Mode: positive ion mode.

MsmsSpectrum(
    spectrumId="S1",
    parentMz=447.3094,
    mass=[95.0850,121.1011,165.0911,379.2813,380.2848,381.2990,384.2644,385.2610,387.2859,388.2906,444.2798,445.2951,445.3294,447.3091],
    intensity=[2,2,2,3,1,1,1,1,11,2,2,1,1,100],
    assignment=["C7H11+","C9H13+","C10H13O2+","C23H39O4+ (C4H4O lost)","","C23H41O4+ (C4H2O lost)","","","C25H39O3+ (C2H4O2 lost)","","","","","precursor"]
)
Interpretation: Ion formula probably C27H43O5+. This spectrum alone may not be enough to confirm it. Estimated probability 0.56. tR 7.0 min.

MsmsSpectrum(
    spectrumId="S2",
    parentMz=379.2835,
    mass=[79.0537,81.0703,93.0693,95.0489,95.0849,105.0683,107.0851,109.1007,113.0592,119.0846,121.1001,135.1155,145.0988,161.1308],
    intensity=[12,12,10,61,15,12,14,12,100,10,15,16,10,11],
    assignment=["C6H7+","C6H9+","C7H9+","C6H7O+","C7H11+","C8H9+","C8H11+","C8H13+","C6H9O2+","C9H11+","C9H13+","C10H15+","","C12H17+"]
)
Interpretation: Likely formula C23H38O4 ([M+H]+, ion C23H39O4+). Estimated probability 0.71. tR 6.6 min.
Candidates for C23H38O4 [M+H]+, with the chance of each: 49% Persenone A, CCCCCC=CCC=CCCCCCC=CC(=O)CC(O)COC(C)=O; 51% other

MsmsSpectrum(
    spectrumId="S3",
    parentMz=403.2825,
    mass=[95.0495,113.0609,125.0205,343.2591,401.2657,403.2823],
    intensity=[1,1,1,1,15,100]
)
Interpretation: Likely formula C23H40O4 ([M+Na]+, ion C23H40NaO4+). tR 6.7 min.

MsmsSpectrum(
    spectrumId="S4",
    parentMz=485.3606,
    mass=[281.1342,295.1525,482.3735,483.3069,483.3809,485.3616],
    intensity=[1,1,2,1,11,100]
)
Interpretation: The ion is C29H50NaO4+. This ion alone may not settle the call. tR 6.9 min.

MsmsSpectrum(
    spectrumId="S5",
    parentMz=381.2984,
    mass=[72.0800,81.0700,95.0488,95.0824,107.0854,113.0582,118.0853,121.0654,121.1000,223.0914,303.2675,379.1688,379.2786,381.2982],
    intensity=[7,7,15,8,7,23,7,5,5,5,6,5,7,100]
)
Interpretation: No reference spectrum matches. No formula scored well. Small ions: 121.1000 C9H13+, 121.0654 C8H9O+, 118.0853 C5H12NO2+, 107.0854 C8H11+, 81.0700 C6H9+, 72.0800 C4H10N+. tR 6.9 min.

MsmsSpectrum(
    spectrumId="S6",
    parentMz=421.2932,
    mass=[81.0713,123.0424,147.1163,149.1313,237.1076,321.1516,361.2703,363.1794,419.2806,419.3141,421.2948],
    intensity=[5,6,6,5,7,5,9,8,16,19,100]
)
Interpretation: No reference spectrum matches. No formula scored well. Losses from the precursor: C2H4O2 to 361.2703. Small ions: 149.1313 C11H17+, 147.1163 C11H15+. tR 7.0 min.

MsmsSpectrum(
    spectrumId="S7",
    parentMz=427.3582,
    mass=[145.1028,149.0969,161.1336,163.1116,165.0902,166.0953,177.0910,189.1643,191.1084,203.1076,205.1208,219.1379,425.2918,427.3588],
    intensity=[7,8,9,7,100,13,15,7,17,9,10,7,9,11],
    assignment=["","","","C11H15O+","C10H13O2+","","C11H13O2+","","","","C13H17O2+","C14H19O2+","","precursor"]
)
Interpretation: The ion is C29H47O2+. This scan alone may not settle the call. Estimated probability 0.96. tR 6.8 min.
Candidates for C29H46O2 [M+H]+, with the chance of each: 6% CC(C)=CCCC(C)=CCCC(C)CCCC1(C)CCc2c(C)c(O)c(C)c(C)c2O1; 4% Cc1c(C)c2c(c(C)c1O)CCC(C)(CCCC(C)CC=CC(C)C=CCC(C)C)O2; 90% other

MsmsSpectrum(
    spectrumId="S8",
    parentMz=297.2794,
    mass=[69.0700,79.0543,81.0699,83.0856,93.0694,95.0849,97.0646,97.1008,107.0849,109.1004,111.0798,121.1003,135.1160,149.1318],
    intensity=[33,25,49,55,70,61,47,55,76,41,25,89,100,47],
    assignment=["C5H9+","C6H7+","C6H9+","C6H11+","C7H9+","C7H11+","C6H9O+","C7H13+","C8H11+","C8H13+","C7H11O+","C9H13+","C10H15+","C11H17+"]
)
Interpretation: Tentatively the lipid FA 18:1 methyl ester (C19H36O2, [M+H]+). Estimated probability 0.55. tR 6.8 min.

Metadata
Organism or sample type: Homo sapiens
Mass spectrometer: maXis
Material: homogenized human fecal material
Method: positive polarity, maXis Q-TOF
Project: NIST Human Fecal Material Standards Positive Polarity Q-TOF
